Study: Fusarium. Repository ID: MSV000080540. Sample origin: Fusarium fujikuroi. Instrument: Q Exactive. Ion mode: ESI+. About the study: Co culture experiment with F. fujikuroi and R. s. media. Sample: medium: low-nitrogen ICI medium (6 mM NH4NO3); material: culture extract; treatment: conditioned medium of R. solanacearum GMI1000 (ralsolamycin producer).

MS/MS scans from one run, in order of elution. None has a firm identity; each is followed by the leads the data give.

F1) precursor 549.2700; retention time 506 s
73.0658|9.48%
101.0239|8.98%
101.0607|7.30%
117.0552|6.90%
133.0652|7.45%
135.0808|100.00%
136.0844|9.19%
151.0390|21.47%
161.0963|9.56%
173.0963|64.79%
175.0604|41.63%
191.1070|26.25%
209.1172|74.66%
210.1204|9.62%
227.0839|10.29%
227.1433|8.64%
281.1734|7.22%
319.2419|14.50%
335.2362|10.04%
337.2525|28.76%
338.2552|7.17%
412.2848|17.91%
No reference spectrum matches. No formula scored well. By mass alone: 135.0808 C9H11O+, 117.0552 C5H9O3+, 101.0607 C5H9O2+, 101.0239 C4H5O3+, 73.0658 C4H9O+.

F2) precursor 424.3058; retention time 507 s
90.0557|3.95%
101.0606|8.48% = C5H9O2+
105.0705|7.57% = C8H9+
115.0761|5.65% = C6H11O2+
121.0653|7.58% = C8H9O+
135.0807|6.24% = C9H11O+
153.0547|3.66%
165.0911|4.36% = C10H13O2+
209.1178|7.62% = C12H17O3+
245.1543|9.05%
253.1592|3.92%
271.1700|9.89%
317.2271|5.27%
335.2378|15.34% = C24H31O+
337.1412|5.47%
337.2516|3.58%
353.2476|100.00% = C24H33O2+
354.2509|28.69%
371.2581|68.02% = C24H35O3+
372.2617|18.35%
379.0811|11.94%
407.0768|4.89%
Ion C24H42NO5+, likely [M+NH4]+ of C24H38O5; structure open. Estimated probability 0.92.
Structure candidates for C24H38O5 [M+NH4]+, most likely first: 7-Ketodeoxycholic acid, CC(CCC(=O)O)C1CCC2C3C(=O)CC4CC(O)CCC4(C)C3CC(O)C12C 30%; CC(CCC(=O)O)C1CCC2C3C(O)CC4CC(O)CCC4(C)C3C(=O)CC12C 4%; something else 66%

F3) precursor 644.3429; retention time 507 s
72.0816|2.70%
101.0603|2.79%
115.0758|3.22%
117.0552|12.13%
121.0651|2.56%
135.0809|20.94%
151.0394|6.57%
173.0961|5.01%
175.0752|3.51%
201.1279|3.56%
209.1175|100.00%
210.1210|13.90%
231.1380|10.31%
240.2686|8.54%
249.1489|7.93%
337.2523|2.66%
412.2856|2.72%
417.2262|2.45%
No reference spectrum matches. No formula scored well. By mass alone: 135.0809 C9H11O+, 117.0552 C5H9O3+.

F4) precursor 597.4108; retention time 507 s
76.0402|11.88% = C2H6NO2+
115.0757|10.26% = C6H11O2+
130.0867|18.14% = C6H12NO2+
135.0810|11.79% = C9H11O+
209.1339|14.60% = C16H17+
227.1434|15.44% = C16H19O+
319.2425|35.23% = C24H31+
320.2455|18.07% = C16H34NO5+
337.2527|100.00%
338.2559|35.03%
412.2845|33.06% = C23H40O6+•
413.2883|27.44% = C18H41N2O8+
414.2904|10.75%
466.3315|82.23% = C30H44NO3+
467.3347|29.37%
468.3096|45.73% = C26H44O7+•
484.3420|63.57% = C30H46NO4+
485.3453|21.56%
486.3204|36.43%
502.3528|33.57% = C30H48NO5+
562.3735|35.62% = C32H52NO7+
563.3759|13.29%
Ion C32H57N2O8+, likely [M+NH4]+ of C32H53NO8; structure open. Estimated probability 0.90.

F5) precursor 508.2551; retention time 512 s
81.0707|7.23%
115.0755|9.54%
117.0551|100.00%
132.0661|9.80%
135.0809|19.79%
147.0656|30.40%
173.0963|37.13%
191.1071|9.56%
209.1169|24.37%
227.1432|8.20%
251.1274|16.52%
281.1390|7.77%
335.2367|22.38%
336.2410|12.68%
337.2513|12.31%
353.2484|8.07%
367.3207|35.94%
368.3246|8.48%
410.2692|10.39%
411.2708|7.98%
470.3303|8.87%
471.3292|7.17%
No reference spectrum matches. No formula scored well. By mass alone: 135.0809 C9H11O+, 132.0661 C5H10NO3+, 117.0551 C5H9O3+, 81.0707 C6H9+.

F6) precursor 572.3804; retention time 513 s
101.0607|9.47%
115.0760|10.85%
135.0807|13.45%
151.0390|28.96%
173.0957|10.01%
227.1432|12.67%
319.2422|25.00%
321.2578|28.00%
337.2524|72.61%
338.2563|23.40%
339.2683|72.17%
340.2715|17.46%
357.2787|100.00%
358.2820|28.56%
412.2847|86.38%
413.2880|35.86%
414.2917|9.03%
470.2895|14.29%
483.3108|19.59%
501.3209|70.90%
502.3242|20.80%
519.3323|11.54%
Best ion formula, uncertain: C30H54NO9+.

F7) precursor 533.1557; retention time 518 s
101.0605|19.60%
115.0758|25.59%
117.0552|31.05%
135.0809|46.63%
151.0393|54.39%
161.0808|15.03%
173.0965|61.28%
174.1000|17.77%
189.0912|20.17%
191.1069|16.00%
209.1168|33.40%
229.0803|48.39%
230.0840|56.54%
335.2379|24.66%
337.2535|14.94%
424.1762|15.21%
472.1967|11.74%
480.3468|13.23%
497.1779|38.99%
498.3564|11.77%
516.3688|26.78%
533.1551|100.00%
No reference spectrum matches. No formula scored well. By mass alone: 135.0809 C9H11O+, 117.0552 C5H9O3+, 115.0758 C6H11O2+, 101.0605 C5H9O2+.

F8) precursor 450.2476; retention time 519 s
57.0346|6.77% = C3H5O+
73.0658|29.00% = C4H9O+
119.0496|19.40% = C8H7O+
121.0653|6.29% = C8H9O+
131.0502|8.49% = C9H7O+
131.0708|100.00% = C6H11O3+
132.0741|5.84%
135.0809|33.25% = C9H11O+
149.0602|7.76% = C9H9O2+
161.0962|28.10% = C11H13O+
173.0964|41.06% = C12H13O+
174.1000|5.44%
175.1122|9.09% = C12H15O+
191.1069|12.15% = C12H15O2+
209.1174|92.43% = C12H17O3+
210.1209|12.36%
213.1279|6.24% = C15H17O+
241.1218|8.23% = C16H17O2+
265.1452|5.56% = C15H21O4+
337.2529|8.44%
382.1653|7.50%
412.2857|5.81%
Best ion formula, uncertain: C24H36NO7+. Estimated probability 0.84.
Structure candidates for C24H32O7 [M+NH4]+, most likely first: CC(C)(c1ccc(OCC(O)COCC(O)CO)cc1)c1ccc(OCC2CO2)cc1 37%; something else 63%

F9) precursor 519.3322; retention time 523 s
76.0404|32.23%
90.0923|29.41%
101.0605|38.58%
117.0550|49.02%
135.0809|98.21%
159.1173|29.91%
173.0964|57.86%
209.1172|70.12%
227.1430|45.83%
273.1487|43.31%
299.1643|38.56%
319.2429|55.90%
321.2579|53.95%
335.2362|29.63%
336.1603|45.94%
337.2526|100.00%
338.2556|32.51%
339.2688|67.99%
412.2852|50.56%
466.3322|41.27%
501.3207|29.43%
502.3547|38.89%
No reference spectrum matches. Candidate ion formulas, none certain: C31H43N4O3+, score 0.27. Precursor loses C6H12O6 to 339.2688. By mass alone: 159.1173 C12H15+, 135.0809 C9H11O+, 117.0550 C5H9O3+, 101.0605 C5H9O2+, 90.0923 C4H12NO+.

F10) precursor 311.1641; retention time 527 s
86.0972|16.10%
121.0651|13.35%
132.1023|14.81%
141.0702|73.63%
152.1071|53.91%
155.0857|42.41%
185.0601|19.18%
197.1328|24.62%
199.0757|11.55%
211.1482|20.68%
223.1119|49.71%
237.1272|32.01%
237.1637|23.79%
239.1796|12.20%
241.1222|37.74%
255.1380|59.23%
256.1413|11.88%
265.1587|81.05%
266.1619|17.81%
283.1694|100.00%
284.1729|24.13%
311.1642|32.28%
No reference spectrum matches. No formula scored well. Precursor loses CO to 283.1694, CH2O2 to 265.1587, C2H2O3 to 237.1637. By mass alone: 155.0857 C12H11+, 141.0702 C11H9+, 132.1023 C6H14NO2+, 121.0651 C8H9O+, 86.0972 C5H12N+. Often a marker: 86.0972 (leucine or isoleucine immonium); isomers are possible.

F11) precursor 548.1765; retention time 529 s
85.0293|2.72%
87.0448|3.37%
97.0292|14.59% = C5H5O2+
115.0394|32.54% = C5H7O3+
117.0551|22.67% = C5H9O3+
135.0808|7.29% = C9H11O+
151.0392|100.00% = C8H7O3+
152.0426|9.16%
173.0963|17.91% = C12H13O+
175.0394|15.43% = C10H7O3+
175.0605|6.34% = C7H11O5+
185.1333|2.81%
189.0760|6.57% = C8H13O5+
191.1069|4.00%
193.0501|12.99% = C10H9O4+
196.0608|3.27%
209.1174|16.10% = C12H17O3+
213.1279|2.53%
229.0498|15.17% = C13H9O4+
247.0601|5.12% = C13H11O5+
251.1279|4.66% = C14H19O4+
289.0717|3.36%
Best ion formula, uncertain: C26H30NO12+. Estimated probability 0.73.

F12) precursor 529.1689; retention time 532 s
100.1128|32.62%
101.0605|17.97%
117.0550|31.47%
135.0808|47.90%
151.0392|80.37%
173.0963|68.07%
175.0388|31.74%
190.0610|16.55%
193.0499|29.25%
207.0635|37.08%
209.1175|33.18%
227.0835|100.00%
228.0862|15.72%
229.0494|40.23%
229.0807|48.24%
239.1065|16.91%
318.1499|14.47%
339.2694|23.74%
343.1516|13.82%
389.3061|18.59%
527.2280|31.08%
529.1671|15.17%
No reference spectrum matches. No formula scored well. By mass alone: 135.0808 C9H11O+, 117.0550 C5H9O3+, 101.0605 C5H9O2+, 100.1128 C6H14N+.

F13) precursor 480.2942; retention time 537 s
59.0503|3.91%
74.0610|4.82% = C3H8NO+
87.0813|18.38% = C5H11O+
105.0917|3.02%
107.0497|2.30%
121.0653|4.55% = C8H9O+
135.0809|30.30% = C9H11O+
136.0842|3.40%
173.0964|19.35% = C12H13O+
174.0998|2.75%
191.1069|3.41%
209.1176|100.00% = C12H17O3+
210.1210|13.55%
295.1906|5.65% = C17H27O4+
339.2898|13.55% = C21H39O3+
340.2930|3.79%
355.2632|9.83% = C24H35O2+
438.1888|2.53%
Best ion formula, uncertain: C26H42NO7+. Estimated probability 0.57.

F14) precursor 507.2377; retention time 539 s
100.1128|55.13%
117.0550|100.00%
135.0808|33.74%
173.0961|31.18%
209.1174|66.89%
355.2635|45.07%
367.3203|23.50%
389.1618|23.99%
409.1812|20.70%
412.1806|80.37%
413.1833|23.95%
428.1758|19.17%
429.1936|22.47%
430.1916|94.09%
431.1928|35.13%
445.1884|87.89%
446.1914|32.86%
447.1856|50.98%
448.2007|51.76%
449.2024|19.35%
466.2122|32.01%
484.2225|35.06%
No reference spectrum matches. No formula scored well. Precursor loses C6H6 to 429.1936. By mass alone: 135.0808 C9H11O+, 117.0550 C5H9O3+, 100.1128 C6H14N+.

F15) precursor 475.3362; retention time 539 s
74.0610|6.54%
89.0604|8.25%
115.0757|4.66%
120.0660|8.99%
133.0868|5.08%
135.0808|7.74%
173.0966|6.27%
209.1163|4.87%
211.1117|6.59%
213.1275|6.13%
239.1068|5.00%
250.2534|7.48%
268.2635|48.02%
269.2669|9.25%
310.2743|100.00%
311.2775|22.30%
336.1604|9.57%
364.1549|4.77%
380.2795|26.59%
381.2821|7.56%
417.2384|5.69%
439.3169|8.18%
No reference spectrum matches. No formula scored well. By mass alone: 135.0808 C9H11O+, 133.0868 C6H13O3+, 120.0660 C4H10NO3+, 89.0604 C4H9O2+, 74.0610 C3H8NO+.

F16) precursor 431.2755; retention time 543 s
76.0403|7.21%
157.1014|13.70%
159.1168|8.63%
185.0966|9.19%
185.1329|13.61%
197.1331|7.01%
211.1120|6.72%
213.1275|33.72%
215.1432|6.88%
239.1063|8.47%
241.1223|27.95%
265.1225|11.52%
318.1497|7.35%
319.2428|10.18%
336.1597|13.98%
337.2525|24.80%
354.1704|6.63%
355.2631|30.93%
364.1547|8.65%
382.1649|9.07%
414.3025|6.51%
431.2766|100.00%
Ion formula C24H40NaO5+; adduct and structure open. This ion alone may not settle the call.

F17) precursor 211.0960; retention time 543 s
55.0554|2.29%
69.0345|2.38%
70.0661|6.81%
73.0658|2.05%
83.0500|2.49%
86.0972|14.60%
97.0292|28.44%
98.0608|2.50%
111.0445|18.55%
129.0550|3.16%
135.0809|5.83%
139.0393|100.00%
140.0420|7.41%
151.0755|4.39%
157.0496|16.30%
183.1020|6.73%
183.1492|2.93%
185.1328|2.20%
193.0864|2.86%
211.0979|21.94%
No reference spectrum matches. No formula scored well. By mass alone: 139.0393 C7H7O3+, 135.0809 C9H11O+, 111.0445 C6H7O2+, 97.0292 C5H5O2+, 70.0661 C4H8N+.

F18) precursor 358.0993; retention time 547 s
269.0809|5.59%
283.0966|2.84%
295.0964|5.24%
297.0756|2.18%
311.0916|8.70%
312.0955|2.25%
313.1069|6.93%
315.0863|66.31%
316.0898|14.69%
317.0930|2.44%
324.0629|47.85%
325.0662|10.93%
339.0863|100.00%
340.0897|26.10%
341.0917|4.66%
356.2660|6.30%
Ion C19H17O7+, likely [M+H]+ of C19H16O7; structure open. What was isolated is the M+1 isotope of that ion. Estimated probability 0.85.

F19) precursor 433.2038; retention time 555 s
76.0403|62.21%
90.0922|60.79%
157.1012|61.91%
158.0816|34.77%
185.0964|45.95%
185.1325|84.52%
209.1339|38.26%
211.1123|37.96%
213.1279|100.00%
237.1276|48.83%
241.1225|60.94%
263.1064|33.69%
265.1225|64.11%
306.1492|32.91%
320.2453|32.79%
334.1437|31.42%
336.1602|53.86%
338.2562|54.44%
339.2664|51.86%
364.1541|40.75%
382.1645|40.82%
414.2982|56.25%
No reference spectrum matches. No formula scored well. By mass alone: 158.0816 C7H12NO3+, 157.1012 C12H13+, 90.0922 C4H12NO+, 76.0403 C2H6NO2+.

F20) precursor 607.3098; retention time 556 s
73.0658|8.08% = C4H9O+
100.1128|37.21%
103.0397|10.58% = C4H7O3+
131.0704|7.57% = C6H11O3+
133.0652|5.07% = C9H9O+
135.0808|84.96% = C9H11O+
136.0842|7.54%
161.0967|7.71% = C11H13O+
173.0962|84.86% = C12H13O+
174.0999|12.43%
187.0969|5.55% = C9H15O4+
191.1069|37.26% = C12H15O2+
192.1100|5.32%
209.1171|100.00% = C12H17O3+
210.1207|14.62%
233.1014|12.19%
263.1632|7.03%
281.1742|14.10% = C16H25O4+
319.2432|6.84% = C24H31+
337.2523|12.90% = C24H33O+
412.2850|16.00% = C23H40O6+•
483.2049|5.95%
Best ion formula, uncertain: C32H47O11+. This ion alone may not settle the call. Estimated probability 0.88.

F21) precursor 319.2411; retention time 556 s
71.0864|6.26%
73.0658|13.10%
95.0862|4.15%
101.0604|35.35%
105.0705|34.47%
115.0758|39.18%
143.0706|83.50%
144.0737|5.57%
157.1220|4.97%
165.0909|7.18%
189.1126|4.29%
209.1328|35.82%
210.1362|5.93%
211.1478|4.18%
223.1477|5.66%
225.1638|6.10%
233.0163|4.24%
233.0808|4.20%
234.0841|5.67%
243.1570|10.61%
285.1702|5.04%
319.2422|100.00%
Best ion formula, uncertain: C24H31+. The call may need more than this one scan. Some main peaks are unassigned, so the spectrum may be mixed.

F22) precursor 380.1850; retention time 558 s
88.0402|11.82% = C3H6NO2+
105.0707|11.23% = C8H9+
115.0759|9.71% = C6H11O2+
120.0811|7.21% = C8H10N+
213.1274|18.98% = C15H17O+
239.1065|27.32% = C16H15O2+
249.1270|8.34% = C18H17O+
265.1216|8.27%
277.1591|16.54% = C20H21O+
290.1540|18.87% = C20H20NO+
302.1540|23.22% = C21H20NO+
305.1543|19.97% = C21H21O2+
306.1555|7.39%
318.1491|13.45% = C21H20NO2+
320.1644|100.00% = C21H22NO2+
321.1693|26.25%
333.1356|20.97% = C21H19NO3+•
334.1429|7.10%
348.1594|39.14% = C22H22NO3+
349.1640|10.54%
364.1530|7.12%
380.1855|59.33% = C23H26NO4+ (precursor)
Ion C23H26NO4+, likely [M+H]+ of C23H25NO4; structure open. Estimated probability 0.80.
